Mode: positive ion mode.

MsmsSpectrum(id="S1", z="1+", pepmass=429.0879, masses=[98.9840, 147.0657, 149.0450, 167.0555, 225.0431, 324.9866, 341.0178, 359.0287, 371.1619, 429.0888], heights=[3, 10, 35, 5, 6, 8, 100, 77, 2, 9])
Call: Likely siloxane background ion. RT = 569 s

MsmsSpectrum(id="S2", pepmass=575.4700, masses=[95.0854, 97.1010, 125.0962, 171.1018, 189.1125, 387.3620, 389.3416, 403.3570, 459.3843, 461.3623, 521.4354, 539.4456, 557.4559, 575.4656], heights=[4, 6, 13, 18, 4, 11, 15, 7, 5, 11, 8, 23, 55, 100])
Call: By mass alone: 171.1018 C9H15O3+, 125.0962 C8H13O+, 97.1010 C7H13+, 95.0854 C7H11+. No formula scored well. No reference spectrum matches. RT = 517 s

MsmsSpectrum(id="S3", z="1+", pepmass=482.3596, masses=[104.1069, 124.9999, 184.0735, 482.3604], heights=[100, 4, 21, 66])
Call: Probably LPC O-16:0, C24H52NO6P, as [M+H]+. RT = 495 s.
Fragment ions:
104.1069 C5H14NO+
184.0735 C5H15NO4P+
482.3604 C24H53NO6P+ (precursor)

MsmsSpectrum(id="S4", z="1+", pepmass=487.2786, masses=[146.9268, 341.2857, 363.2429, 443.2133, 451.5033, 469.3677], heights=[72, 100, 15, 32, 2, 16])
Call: Ion formula probably C23H45NaO7P+. This scan alone may not settle the call. RT = 552 s

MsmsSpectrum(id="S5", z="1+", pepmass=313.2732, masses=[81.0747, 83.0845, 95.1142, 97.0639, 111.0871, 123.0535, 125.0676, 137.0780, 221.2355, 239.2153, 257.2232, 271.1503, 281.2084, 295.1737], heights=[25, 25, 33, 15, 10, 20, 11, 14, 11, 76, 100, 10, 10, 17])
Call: Composition C19H37O3+; not identified further. This scan alone may not settle the call. Much of the strong signal is not assigned to this ion. RT = 583 s

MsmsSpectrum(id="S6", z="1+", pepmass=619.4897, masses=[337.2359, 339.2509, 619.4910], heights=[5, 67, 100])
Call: Ion formula probably C36H68NaO6+. This scan alone may not settle the call. RT = 536 s.
Fragment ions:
337.2359 C18H34NaO4+
339.2509 C18H36NaO4+
619.4910 C36H68NaO6+ (precursor)

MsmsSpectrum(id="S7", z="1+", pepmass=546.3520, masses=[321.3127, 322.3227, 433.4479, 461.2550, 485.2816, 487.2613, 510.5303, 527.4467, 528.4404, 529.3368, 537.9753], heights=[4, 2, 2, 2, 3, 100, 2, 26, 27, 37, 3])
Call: Composition C26H54NNaO7P+; not identified further. This scan alone may not settle the call. Much of the strong signal is not assigned to this ion. RT = 575 s

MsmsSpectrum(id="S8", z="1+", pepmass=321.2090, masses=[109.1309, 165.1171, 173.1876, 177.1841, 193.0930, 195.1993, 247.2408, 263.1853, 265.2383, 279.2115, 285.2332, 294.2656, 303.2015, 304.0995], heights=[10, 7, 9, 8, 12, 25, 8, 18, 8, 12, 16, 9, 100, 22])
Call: Neutral losses: HCl to 285.2332. No formula scored well. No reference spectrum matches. RT = 564 s

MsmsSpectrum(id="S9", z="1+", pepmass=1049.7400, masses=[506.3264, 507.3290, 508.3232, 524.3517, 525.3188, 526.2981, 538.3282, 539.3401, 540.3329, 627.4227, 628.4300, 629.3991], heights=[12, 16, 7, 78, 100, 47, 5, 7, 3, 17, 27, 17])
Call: Ion formula probably C52H109N2O14P2+. What was isolated is the M+2 isotope of that ion. RT = 550 s

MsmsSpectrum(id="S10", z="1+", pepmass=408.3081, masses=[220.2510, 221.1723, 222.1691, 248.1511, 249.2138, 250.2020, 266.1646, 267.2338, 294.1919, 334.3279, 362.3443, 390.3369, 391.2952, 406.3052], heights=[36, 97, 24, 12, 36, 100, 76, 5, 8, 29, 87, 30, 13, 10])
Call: Ion formula probably C22H43NNaO4+. Another ion of the same compound would help confirm this. Much of the strong signal is not assigned to this ion. RT = 592 s

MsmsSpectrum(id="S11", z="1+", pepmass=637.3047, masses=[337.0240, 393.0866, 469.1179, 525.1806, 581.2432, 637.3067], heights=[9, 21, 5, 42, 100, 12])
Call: Ion formula probably C33H51O8P2+. Another ion of the same compound would help confirm this. RT = 494 s.
Fragment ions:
337.0240 C11H15O8P2+
393.0866 C15H23O8P2+
469.1179 C21H27O8P2+
525.1806 C25H35O8P2+
581.2432 C29H43O8P2+ (C4H8 lost)
637.3067 C33H51O8P2+ (precursor)

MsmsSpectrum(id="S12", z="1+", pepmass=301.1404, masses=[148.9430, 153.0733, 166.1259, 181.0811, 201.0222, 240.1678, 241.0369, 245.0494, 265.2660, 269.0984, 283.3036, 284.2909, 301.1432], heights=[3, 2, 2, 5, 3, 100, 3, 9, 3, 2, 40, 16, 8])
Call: Ion formula probably C16H22NaO4+. This scan alone may not settle the call. Much of the strong signal is not assigned to this ion. RT = 533 s

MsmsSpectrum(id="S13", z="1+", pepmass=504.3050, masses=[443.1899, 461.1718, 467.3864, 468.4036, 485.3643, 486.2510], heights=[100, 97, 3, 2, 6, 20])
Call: Composition C23H48NNaO7P+; not identified further. This scan alone may not settle the call. Much of the strong signal is not assigned to this ion. RT = 569 s

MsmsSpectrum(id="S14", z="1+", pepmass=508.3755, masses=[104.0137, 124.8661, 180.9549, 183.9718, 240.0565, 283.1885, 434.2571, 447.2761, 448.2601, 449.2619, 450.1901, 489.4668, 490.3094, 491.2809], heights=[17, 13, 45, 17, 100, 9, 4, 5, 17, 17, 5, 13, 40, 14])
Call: Ion formula probably C26H55NO6P+. RT = 595 s

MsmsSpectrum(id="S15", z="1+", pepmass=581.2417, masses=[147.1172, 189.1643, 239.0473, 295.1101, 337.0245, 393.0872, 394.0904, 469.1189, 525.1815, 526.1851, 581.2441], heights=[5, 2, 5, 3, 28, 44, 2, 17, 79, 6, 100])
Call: Neutral losses: C4H8 to 525.1815. By mass alone: 147.1172 C11H15+. No formula scored well. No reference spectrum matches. RT = 478 s

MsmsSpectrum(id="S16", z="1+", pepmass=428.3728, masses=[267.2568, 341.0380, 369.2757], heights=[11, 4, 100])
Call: Ion formula probably C25H50NO4+. Much of the strong signal is not assigned to this ion. RT = 528 s

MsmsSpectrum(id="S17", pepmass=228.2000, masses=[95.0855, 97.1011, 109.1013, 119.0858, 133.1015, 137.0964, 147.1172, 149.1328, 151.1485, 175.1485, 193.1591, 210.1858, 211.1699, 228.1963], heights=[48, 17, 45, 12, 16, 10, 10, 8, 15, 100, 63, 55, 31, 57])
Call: No formula scored well. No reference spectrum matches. RT = 587 s

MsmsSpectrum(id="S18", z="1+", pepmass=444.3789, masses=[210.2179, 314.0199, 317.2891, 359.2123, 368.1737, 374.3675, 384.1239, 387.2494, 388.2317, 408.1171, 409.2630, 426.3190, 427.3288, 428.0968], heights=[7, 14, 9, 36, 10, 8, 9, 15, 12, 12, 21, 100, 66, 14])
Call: Ion formula probably C24H50N3O4+. This scan alone may not settle the call. Much of the strong signal is not assigned to this ion. RT = 585 s

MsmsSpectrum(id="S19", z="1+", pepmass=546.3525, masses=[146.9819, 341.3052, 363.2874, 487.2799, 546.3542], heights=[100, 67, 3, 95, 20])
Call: Probably LPC 18:0, C26H54NO7P, as [M+Na]+. RT = 526 s.
Fragment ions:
146.9819 C2H5NaO4P+
341.3052 C21H41O3+
487.2799 C23H45NaO7P+ (C3H9N lost)
546.3542 C26H54NNaO7P+ (precursor)

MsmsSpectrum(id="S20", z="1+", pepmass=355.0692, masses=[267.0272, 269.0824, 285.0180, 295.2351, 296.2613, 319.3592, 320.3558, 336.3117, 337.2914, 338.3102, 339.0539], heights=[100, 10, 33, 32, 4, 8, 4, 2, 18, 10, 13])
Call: Likely siloxane background ion. This scan alone may not settle the call. RT = 520 s

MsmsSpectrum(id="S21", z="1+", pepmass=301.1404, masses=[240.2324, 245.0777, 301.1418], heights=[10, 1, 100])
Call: Composition C16H22NaO4+; not identified further. Another ion of the same compound would help confirm this. RT = 490 s

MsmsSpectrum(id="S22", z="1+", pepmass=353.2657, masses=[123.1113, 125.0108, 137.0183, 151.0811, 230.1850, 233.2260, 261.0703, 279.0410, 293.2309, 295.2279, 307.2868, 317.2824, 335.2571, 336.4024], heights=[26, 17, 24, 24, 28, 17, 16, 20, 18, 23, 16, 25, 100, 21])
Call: No formula scored well. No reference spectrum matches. RT = 579 s

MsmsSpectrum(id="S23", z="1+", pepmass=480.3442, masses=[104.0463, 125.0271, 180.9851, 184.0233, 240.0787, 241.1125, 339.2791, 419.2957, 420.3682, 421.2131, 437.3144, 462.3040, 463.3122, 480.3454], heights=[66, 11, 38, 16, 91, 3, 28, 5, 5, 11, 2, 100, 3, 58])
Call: Ion formula probably C24H51NO6P+. This scan alone may not settle the call. RT = 493 s

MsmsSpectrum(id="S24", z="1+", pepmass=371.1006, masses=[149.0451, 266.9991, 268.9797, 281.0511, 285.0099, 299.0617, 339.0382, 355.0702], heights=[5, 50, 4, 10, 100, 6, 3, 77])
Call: Likely siloxane background ion. This scan alone may not settle the call. RT = 531 s

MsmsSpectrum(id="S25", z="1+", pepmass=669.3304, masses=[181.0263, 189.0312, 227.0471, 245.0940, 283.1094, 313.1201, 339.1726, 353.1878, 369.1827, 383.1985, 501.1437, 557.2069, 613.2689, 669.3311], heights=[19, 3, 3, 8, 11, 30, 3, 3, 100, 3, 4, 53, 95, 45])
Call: Neutral losses: C4H8 to 613.2689. Ranked ion formulas (unconfirmed): C41H46N2NaO5+ (100% of fragment height). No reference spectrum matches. RT = 536 s

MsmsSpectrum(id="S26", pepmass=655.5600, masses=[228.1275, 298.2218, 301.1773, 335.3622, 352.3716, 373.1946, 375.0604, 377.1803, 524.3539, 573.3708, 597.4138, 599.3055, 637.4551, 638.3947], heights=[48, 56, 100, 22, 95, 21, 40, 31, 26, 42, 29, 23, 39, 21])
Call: Ion formula probably C38H75N2O6+. This scan alone may not settle the call. RT = 528 s

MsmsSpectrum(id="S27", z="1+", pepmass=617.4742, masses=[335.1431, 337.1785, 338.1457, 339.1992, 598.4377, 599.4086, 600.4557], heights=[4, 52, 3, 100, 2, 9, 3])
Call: Ion formula probably C36H66NaO6+. This scan alone may not settle the call. RT = 513 s

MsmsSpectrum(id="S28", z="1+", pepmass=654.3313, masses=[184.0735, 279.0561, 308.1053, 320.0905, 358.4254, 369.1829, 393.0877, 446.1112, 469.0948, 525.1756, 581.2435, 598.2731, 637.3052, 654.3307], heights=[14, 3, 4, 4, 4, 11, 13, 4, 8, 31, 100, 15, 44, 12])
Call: Ion formula probably C33H54NO8P2+. RT = 474 s.
Fragment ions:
184.0735 C5H15NO4P+
308.1053 C15H19NO4P+
369.1829 C19H30O5P+
393.0877 C15H23O8P2+
581.2435 C29H43O8P2+ (C4H11N lost)
637.3052 C33H51O8P2+ (NH3 lost)
654.3307 C33H54NO8P2+ (precursor)
Chance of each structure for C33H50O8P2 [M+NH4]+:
CC(C)(C)c1ccc(OP2(=O)OCC3(CO2)COP(=O)(Oc2ccc(C(C)(C)C)cc2C(C)(C)C)OC3)c(C(C)(C)C)c1, p=0.33
other, p=0.67

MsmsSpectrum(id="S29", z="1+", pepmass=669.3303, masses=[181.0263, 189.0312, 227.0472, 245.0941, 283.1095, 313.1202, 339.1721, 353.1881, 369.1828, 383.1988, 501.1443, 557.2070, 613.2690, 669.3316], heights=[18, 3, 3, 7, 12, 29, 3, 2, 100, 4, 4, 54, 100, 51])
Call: Neutral losses: C4H8 to 613.2690. Ranked ion formulas (unconfirmed): C34H55O9P2+ (100% of fragment height). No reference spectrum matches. RT = 496 s

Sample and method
Organism: Homo sapiens
Instrument: LTQ Velos ETD
Study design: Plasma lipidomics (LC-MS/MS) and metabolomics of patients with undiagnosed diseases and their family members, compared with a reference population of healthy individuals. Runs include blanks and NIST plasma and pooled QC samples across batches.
Sample: material: blood plasma; clinical group: undiagnosed disease network participant (proband or relative); method: LC-MS/MS lipidomics, positive mode
Study: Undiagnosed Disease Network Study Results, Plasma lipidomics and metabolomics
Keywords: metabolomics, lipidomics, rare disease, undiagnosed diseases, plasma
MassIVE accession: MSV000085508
